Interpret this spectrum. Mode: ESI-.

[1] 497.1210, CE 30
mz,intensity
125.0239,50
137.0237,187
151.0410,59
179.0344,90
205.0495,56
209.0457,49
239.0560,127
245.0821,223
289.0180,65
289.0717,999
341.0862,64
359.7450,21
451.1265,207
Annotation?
Tentative composition C22H23O13-. The selected precursor is its M+2 isotope peak. It comes off at 116 s.

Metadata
Species: Ipomoea batatas
Mass spectrometer: Shimadzu LCMS-9030
Strain: Bellevue
Extract: 80% methanol
Method: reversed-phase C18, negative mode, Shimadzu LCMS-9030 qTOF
Material: leaves
This injection: sample source: leaves Biological Replication; chromatography: Reversed phase; Shim pack Velox C18 (100 x 2.1 mm, 2.7 um)
Data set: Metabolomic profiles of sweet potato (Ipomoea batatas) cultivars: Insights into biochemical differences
